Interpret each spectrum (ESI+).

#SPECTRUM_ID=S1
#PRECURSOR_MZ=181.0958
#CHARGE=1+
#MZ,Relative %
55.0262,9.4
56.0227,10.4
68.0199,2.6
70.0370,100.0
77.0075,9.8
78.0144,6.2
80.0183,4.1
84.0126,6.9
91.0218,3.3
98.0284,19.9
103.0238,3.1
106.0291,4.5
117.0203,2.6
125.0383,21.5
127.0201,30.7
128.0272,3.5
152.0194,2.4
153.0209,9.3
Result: The ion is C9H13N2O2+. A better scan would help confirm this. Much of the strong signal is not assigned to this ion. It comes off at 1.1 min.

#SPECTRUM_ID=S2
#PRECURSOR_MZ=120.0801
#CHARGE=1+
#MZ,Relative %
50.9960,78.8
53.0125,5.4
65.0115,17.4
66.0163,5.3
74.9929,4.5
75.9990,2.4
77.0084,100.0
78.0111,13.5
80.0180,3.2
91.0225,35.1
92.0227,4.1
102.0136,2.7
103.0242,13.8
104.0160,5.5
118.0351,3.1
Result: Tentative composition C8H10N+. A better scan would help confirm this. Much of the strong signal is not assigned to this ion. It comes off at 1.1 min.

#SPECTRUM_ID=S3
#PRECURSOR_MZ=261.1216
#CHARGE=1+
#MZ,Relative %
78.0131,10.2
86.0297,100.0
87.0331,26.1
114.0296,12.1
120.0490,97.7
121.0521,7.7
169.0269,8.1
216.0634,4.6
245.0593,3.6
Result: The ion is C14H17N2O3+. A better scan would help confirm this. It comes off at 1.1 min.

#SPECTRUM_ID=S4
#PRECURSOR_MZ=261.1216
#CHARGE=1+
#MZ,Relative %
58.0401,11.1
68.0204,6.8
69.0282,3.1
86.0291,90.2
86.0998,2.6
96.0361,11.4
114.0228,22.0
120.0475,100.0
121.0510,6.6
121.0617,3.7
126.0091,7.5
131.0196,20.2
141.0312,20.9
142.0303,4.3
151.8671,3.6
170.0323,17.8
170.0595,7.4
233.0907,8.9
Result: The ion is C14H17N2O3+. A better scan would help confirm this. Much of the strong signal is not assigned to this ion. It comes off at 1.1 min.

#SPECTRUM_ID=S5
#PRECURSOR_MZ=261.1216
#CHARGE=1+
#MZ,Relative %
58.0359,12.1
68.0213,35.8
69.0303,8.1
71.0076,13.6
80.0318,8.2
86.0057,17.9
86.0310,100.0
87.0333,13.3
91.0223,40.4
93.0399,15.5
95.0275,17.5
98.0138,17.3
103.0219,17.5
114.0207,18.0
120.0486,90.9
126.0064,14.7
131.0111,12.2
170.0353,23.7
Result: The ion is C14H17N2O3+. A better scan would help confirm this. Much of the strong signal is not assigned to this ion. It comes off at 1.1 min.

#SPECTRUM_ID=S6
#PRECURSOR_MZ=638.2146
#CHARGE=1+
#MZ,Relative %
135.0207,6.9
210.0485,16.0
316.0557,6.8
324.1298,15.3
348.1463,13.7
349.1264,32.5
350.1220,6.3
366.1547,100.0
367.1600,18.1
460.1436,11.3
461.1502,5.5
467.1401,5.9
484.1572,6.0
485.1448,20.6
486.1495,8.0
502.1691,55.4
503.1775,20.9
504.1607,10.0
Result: Tentative composition C27H33N7NaO10+. Another ion of the same compound would help confirm this. It comes off at 1.1 min.

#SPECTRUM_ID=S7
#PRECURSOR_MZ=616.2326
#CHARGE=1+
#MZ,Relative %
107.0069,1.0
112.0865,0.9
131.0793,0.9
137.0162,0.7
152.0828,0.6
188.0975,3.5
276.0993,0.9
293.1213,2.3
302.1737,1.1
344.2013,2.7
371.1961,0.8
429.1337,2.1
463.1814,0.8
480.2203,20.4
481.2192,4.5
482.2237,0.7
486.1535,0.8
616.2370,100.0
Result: The ion is C27H34N7O10+. It comes off at 1.1 min.

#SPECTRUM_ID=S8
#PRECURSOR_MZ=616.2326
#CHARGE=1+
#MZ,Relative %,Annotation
70.0648,16.8,C4H8N+
112.0849,21.8,
113.0687,9.1,
115.0853,28.2,C5H11N2O+
131.0800,22.7,C5H11N2O2+
137.0233,14.6,C7H5O3+
154.0470,22.3,
188.1014,42.3,C7H14N3O3+
197.1010,10.6,
248.1015,7.0,C12H14N3O3+
276.0951,9.4,
293.1219,23.4,
294.1264,7.1,
327.1764,22.9,
344.2021,90.7,
345.2050,21.8,
480.2175,100.0,
481.2254,17.7,
Result: Likely Heterobactin A, NC(=NCCCC(NC(=O)c1cccc(O)c1O)C(=O)NCC(=O)NC1CCCN(O)C1=O)NC(=O)c1cccc(O)c1O or a close isomer (C27H33N7O10, [M+H]+). Class: Carboxylic acids and derivatives. It comes off at 1.1 min.
Candidates for C27H33N7O10 [M+H]+, with the chance of each: 0.71 Heterobactin A, NC(=NCCCC(NC(=O)c1cccc(O)c1O)C(=O)NCC(=O)NC1CCCN(O)C1=O)NC(=O)c1cccc(O)c1O; 0.29 something else

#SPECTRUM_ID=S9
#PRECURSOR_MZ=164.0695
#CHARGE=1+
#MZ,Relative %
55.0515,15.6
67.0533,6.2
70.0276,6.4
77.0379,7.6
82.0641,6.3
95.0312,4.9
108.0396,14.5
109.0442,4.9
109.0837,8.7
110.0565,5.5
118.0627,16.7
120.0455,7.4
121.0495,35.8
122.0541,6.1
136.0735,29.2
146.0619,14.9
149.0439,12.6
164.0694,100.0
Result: Tentative composition C9H10NO2+. It comes off at 1.1 min.

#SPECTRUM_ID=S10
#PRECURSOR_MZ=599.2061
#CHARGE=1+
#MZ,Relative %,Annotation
137.0160,0.7,
156.0772,5.8,C6H10N3O2+
231.0706,7.1,
232.0763,0.9,
345.1260,2.9,
399.1807,1.2,
412.1077,22.1,C15H18N5O9+
413.1124,2.4,
413.3286,0.7,
414.1058,3.1,C18H16N5O7+
463.1833,1.1,
469.1239,4.2,
581.1933,0.7,
595.9827,0.8,
599.2073,100.0,C27H31N6O10+ (precursor)
Result: Ion C27H31N6O10+, likely [M+H]+ of C27H30N6O10; structure open. Class: Carboxylic acids and derivatives. A better scan would help confirm this. It comes off at 1.2 min.
Candidates for C27H30N6O10 [M+H]+, with the chance of each: 0.17 O=C(CNC(=O)C(CCCNC(=O)c1cccc(O)c1O)NC(=O)c1c(O)ccc2ocnc12)NC1CCCN(O)C1=O; 0.83 something else

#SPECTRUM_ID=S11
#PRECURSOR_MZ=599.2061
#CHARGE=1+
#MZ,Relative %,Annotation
137.0149,4.8,
188.1046,7.2,
231.0722,44.3,
232.0713,14.9,C11H10N3O3+
232.0997,8.8,
233.0722,4.8,
234.0667,8.5,
259.0615,7.8,
276.0939,16.0,
316.0992,9.7,
347.1777,8.0,
412.1108,100.0,
413.1142,34.8,
414.1300,5.7,
463.1962,7.6,
469.1237,7.3,
470.1381,5.0,
599.2035,78.4,C27H31N6O10+ (precursor)
Result: Ion C27H31N6O10+, likely [M+H]+ of C27H30N6O10; structure open. Class: Carboxylic acids and derivatives. A better scan would help confirm this. It comes off at 1.2 min.
Candidates for C27H30N6O10 [M+H]+, with the chance of each: 0.17 O=C(CNC(=O)C(CCCNC(=O)c1cccc(O)c1O)NC(=O)c1c(O)ccc2ocnc12)NC1CCCN(O)C1=O; 0.83 something else

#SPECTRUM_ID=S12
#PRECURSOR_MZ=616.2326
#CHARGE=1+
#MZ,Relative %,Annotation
70.0623,1.8,
95.0593,1.2,C5H7N2+
112.0923,1.3,
115.0836,2.1,
153.0612,1.3,
154.0481,1.1,
188.1025,1.2,C7H14N3O3+
214.0990,1.1,
251.0996,1.6,
293.1227,3.6,
322.2135,1.8,
344.1938,3.0,
344.2104,2.2,
429.1328,2.8,
430.1452,0.9,
480.2167,21.3,
481.2182,2.6,
616.2361,100.0,C27H34N7O10+ (precursor)
Result: [M+H]+ of C27H33N7O10; a weak lead is Heterobactin A, NC(=NCCCC(NC(=O)c1cccc(O)c1O)C(=O)NCC(=O)NC1CCCN(O)C1=O)NC(=O)c1cccc(O)c1O or something close to it. A better scan would help confirm this. It comes off at 1.2 min.
Candidates for C27H33N7O10 [M+H]+, with the chance of each: 0.67 Heterobactin A, NC(=NCCCC(NC(=O)c1cccc(O)c1O)C(=O)NCC(=O)NC1CCCN(O)C1=O)NC(=O)c1cccc(O)c1O; 0.33 something else

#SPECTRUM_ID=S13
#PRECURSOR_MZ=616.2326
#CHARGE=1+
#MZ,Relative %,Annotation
70.0638,9.3,C4H8N+
95.0576,9.3,
112.0855,31.4,C5H10N3+
115.0833,21.3,
131.0803,24.5,C5H11N2O2+
137.0184,11.0,C2H5N2O5+
154.0485,18.6,C7H8NO3+
157.1079,9.8,C6H13N4O+
169.1068,13.0,C7H13N4O+
188.0993,41.4,
276.0888,23.6,
277.0939,9.4,
293.1210,32.4,
327.1718,24.7,
344.2016,100.0,
345.2047,18.1,
480.2171,89.5,
481.2198,25.2,
Result: The ion is C27H34N7O10+. Class: Carboxylic acids and derivatives. A better scan would help confirm this. It comes off at 1.2 min.

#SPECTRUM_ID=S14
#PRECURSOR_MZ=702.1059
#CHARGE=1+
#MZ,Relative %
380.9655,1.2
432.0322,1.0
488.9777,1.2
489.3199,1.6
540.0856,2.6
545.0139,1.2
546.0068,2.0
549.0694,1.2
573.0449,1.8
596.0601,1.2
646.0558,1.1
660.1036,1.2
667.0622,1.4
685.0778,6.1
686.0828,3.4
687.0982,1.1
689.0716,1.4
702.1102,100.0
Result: Losses from the precursor: NH3 to 685.0778. Ranked ion formulas (unconfirmed): C22H28N3O23+ (90% of fragment height). It comes off at 1.2 min.

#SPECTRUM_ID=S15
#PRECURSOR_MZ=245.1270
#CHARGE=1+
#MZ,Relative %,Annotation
70.0650,42.1,C4H8N+
71.0663,4.5,
76.8847,2.4,
91.0514,6.1,C2H7N2O2+
120.0817,11.9,C8H10N+
121.0805,4.0,
132.0786,3.1,
141.0722,1.3,
146.1063,6.5,
202.0119,3.8,
217.1311,9.2,C13H17N2O+ loss of CO
218.1364,3.1,
221.0416,1.7,
245.1273,100.0,C14H17N2O2+ (precursor)
Result: [M+H]+ of C14H16N2O2; a weak lead is cyclo(L-Phe-D-Pro), O=C1NC(Cc2ccccc2)C(=O)N2CCCC12 or something close to it. Class: Carboxylic acids and derivatives. It comes off at 1.2 min.
Candidates for C14H16N2O2 [M+H]+, with the chance of each: 0.43 cyclo(L-Phe-D-Pro), O=C1NC(Cc2ccccc2)C(=O)N2CCCC12; 0.57 something else

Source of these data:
Species: Antarctic bacteria
Instrument: Agilent QTOF
This injection: medium: YEME; treatment: sodium nitroprusside (SNP)
Study: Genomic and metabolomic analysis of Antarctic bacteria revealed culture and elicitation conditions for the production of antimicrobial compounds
Keywords: Metabolome, Antarctic, Bacteria
Repository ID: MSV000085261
